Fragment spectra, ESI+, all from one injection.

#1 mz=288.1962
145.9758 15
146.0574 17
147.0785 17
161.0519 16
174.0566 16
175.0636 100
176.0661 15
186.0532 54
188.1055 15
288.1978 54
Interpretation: Composition C18H26NO2+; not identified further. Some main peaks are unassigned, so the spectrum may be mixed. Observed at 6.7 min.

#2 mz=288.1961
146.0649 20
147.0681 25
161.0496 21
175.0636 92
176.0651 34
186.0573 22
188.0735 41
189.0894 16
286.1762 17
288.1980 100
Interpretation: Composition C18H26NO2+; not identified further. Some main peaks are unassigned, so the spectrum may be mixed. Observed at 6.8 min.

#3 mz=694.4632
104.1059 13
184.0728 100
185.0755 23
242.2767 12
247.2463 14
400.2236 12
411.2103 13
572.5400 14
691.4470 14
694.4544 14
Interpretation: Tentative composition C35H69NO10P+. A better scan would help confirm this. Observed at 8.1 min.
Chance of each structure for C35H69NO10P [M]+: CCCCCCCCCCCC(=O)OC1C(COP(=O)(O)OCC[N+](C)(C)C)OC(OC)C1OC(=O)CCCCCCCCCCC (0.11); none of these (0.89)
Peak formulas, by exact mass: 184.0728 C5H15NO4P+; 104.1059 C5H14NO+

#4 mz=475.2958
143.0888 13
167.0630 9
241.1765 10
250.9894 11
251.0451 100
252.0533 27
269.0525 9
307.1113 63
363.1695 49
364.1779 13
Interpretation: Tentative composition C28H44O4P+. Observed at 8.1 min.
Chance of each structure for C28H43O4P [M+H]+: CC(C)(C)CC(C)(C)c1ccc(OP(=O)(O)Oc2ccc(C(C)(C)CC(C)(C)C)cc2)cc1 (0.18); bis(4-tert-butylphenyl) 2-ethylhexyl phosphate, CCCCC(CC)COP(=O)(Oc1ccc(C(C)(C)C)cc1)Oc1ccc(C(C)(C)C)cc1 (0.10); bis(2,4-ditert-butylphenyl) hydrogen phosphate, CC(C)(C)c1ccc(OP(=O)(O)Oc2ccc(C(C)(C)C)cc2C(C)(C)C)c(C(C)(C)C)c1 (0.05); none of these (0.67)
Peak formulas, by exact mass: 363.1695 C20H28O4P+ (loss of C8H16); 307.1113 C16H20O4P+ (loss of C12H24); 251.0451 C12H12O4P+

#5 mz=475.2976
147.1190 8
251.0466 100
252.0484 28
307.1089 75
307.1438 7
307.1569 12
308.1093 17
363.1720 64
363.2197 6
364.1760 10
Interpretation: Tentative composition C28H44O4P+. A better scan would help confirm this. Observed at 8.2 min.
Chance of each structure for C28H43O4P [M+H]+: CC(C)(C)CC(C)(C)c1ccc(OP(=O)(O)Oc2ccc(C(C)(C)CC(C)(C)C)cc2)cc1 (0.16); bis(4-tert-butylphenyl) 2-ethylhexyl phosphate, CCCCC(CC)COP(=O)(Oc1ccc(C(C)(C)C)cc1)Oc1ccc(C(C)(C)C)cc1 (0.10); bis(2,4-ditert-butylphenyl) hydrogen phosphate, CC(C)(C)c1ccc(OP(=O)(O)Oc2ccc(C(C)(C)C)cc2C(C)(C)C)c(C(C)(C)C)c1 (0.05); bis(4-octylphenyl) hydrogen phosphate, CCCCCCCCc1ccc(OP(=O)(O)Oc2ccc(CCCCCCCC)cc2)cc1 (0.03); none of these (0.66)
Peak formulas, by exact mass: 363.1720 C20H28O4P+ (loss of C8H16); 307.1438 C17H24O3P+ (loss of C11H20O); 307.1089 C16H20O4P+ (loss of C12H24); 251.0466 C12H12O4P+

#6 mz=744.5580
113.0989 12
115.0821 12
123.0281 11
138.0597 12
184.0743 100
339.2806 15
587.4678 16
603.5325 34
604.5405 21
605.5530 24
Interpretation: Tentative composition C41H79NO8P+. Class: Glycerophospholipids. Observed at 8.5 min.
Peak formulas, by exact mass: 605.5530 C39H73O4+ (loss of C2H6NO4P); 604.5405 C35H75NO4P+ (loss of C6H4O4); 603.5325 C39H71O4+ (loss of C2H8NO4P); 123.0281 C3H7O5+

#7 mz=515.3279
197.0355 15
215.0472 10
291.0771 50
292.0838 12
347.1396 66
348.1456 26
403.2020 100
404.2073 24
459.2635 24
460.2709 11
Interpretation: Likely formula C31H47O4P ([M+H]+, ion C31H48O4P+). Observed at 9.6 min.
Chance of each structure for C31H47O4P [M+H]+: CC(=O)CP(=O)(Oc1ccc(C(C)(C)C)cc1C(C)(C)C)Oc1ccc(C(C)(C)C)cc1C(C)(C)C (in silico) (0.06); CC(C)(C)c1cc2c(c(C(C)(C)C)c1)OP(=O)(O)Oc1c(cc(C(C)(C)C)cc1C(C)(C)C)CCC2 (0.06); none of these (0.88)
Peak formulas, by exact mass: 459.2635 C27H40O4P+ (loss of C4H8); 403.2020 C23H32O4P+ (loss of C8H16); 347.1396 C19H24O4P+ (loss of C12H24); 291.0771 C15H16O4P+; 215.0472 C9H12O4P+; 197.0355 C9H10O3P+

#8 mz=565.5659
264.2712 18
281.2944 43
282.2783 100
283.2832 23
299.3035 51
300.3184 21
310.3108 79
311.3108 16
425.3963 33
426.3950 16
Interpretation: Composition C36H73N2O2+; not identified further. A better scan would help confirm this. Observed at 10.1 min.

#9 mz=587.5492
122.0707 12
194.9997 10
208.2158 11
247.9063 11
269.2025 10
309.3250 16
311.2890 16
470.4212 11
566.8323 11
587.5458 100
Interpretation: Composition C36H72N2NaO2+; not identified further. Another ion of the same compound would help confirm this. Observed at 10.2 min.

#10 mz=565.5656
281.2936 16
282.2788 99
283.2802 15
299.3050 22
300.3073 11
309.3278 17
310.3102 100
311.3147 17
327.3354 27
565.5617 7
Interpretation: [M+H]+ of C36H72N2O2; probably N-[2-(hexadecanoylamino)ethyl]octadecanamide, CCCCCCCCCCCCCCCCCC(=O)NCCNC(=O)CCCCCCCCCCCCCCC or a near isomer. Observed at 10.2 min.
Chance of each structure for C36H72N2O2 [M+H]+: N-[2-(hexadecanoylamino)ethyl]octadecanamide, CCCCCCCCCCCCCCCCCC(=O)NCCNC(=O)CCCCCCCCCCCCCCC (0.71); none of these (0.29)
Peak formulas, by exact mass: 565.5617 C36H73N2O2+ precursor; 327.3354 C20H43N2O+; 310.3102 C20H40NO+; 309.3278 C20H41N2+; 299.3050 C18H39N2O+; 282.2788 C18H36NO+; 281.2936 C18H37N2+

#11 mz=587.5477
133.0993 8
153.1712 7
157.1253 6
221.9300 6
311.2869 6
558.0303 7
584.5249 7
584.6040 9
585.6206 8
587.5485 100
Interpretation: Composition C36H72N2NaO2+; not identified further. Another ion of the same compound would help confirm this. Observed at 10.3 min.

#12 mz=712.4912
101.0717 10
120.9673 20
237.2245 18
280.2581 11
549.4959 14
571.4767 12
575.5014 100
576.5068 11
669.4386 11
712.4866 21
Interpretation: Tentative composition C39H71NO8P+. Class: Glycerophospholipids. Observed at 10.3 min.
Peak formulas, by exact mass: 712.4866 C39H71NO8P+ precursor; 575.5014 C37H67O4+ (loss of C2H4NO4P); 571.4767 C37H63O4+ (loss of C2H8NO4P); 120.9673 C2H2O4P+

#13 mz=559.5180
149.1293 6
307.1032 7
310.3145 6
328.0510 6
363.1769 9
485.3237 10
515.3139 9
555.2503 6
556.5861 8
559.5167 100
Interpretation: Composition C34H68N2NaO2+; not identified further. Another ion of the same compound would help confirm this. Observed at 10.4 min.

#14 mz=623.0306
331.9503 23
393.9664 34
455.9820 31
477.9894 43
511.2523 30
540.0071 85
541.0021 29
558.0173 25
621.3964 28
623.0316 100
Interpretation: No confident match or formula. Observed at 10.8 min.

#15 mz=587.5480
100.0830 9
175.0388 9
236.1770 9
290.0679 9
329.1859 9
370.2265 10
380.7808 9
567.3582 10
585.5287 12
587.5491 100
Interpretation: Composition C36H72N2NaO2+; not identified further. Another ion of the same compound would help confirm this. Observed at 10.8 min.

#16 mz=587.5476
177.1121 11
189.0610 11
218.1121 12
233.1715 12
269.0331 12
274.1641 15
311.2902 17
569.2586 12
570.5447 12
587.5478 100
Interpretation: Tentative composition C36H72N2NaO2+. Another ion of the same compound would help confirm this. Observed at 10.9 min.

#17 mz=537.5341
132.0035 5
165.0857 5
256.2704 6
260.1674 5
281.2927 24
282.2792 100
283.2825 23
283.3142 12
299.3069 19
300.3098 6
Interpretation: Tentative composition C34H69N2O2+. Observed at 11.0 min.
Chance of each structure for C34H68N2O2 [M+H]+: N-[2-(hexadecanoylamino)ethyl]hexadecanamide, CCCCCCCCCCCCCCCC(=O)NCCNC(=O)CCCCCCCCCCCCCCC (0.29); none of these (0.71)
Peak formulas, by exact mass: 299.3069 C18H39N2O+; 282.2792 C18H36NO+

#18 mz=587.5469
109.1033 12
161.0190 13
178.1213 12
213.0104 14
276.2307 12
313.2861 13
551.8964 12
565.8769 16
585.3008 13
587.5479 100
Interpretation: Tentative composition C36H72N2NaO2+. Another ion of the same compound would help confirm this. Observed at 11.1 min.

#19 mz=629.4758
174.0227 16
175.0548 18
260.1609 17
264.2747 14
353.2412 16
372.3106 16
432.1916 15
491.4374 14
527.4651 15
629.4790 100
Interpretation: Tentative composition C37H66NaO6+. A better scan would help confirm this. Some main peaks are unassigned, so the spectrum may be mixed. Observed at 11.2 min.

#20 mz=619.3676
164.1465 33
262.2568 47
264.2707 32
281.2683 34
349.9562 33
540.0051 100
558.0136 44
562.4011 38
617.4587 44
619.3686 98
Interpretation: Unknown. Observed at 11.5 min.

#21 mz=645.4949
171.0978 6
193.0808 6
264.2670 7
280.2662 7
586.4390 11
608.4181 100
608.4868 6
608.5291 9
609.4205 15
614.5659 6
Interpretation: Tentative composition C35H70N2O6P+. A better scan would help confirm this. Some main peaks are unassigned, so the spectrum may be mixed. Observed at 11.7 min.

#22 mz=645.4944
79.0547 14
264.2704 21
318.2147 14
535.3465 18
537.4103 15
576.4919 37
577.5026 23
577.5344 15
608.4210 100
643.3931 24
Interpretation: Tentative composition C35H70N2O6P+. A better scan would help confirm this. Some main peaks are unassigned, so the spectrum may be mixed. Observed at 11.8 min.

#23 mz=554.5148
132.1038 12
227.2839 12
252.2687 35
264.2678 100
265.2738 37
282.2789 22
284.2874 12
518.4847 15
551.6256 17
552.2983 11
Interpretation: Likely the lipid Cer 34:1;O3 (C34H67NO4, [M+H]+). Observed at 11.9 min.
Peak formulas, by exact mass: 282.2789 C18H36NO+; 264.2678 C18H34N+; 252.2687 C17H34N+

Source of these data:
Species named by the depositors: Homo sapiens
Instrument: maXis
Preparation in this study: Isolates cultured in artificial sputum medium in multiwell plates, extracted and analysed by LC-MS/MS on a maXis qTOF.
Medium: artificial sputum medium
Material: culture
Title: CF Strains ASM Media
Keywords: Cystic Fibrosis, isolates, pathogen
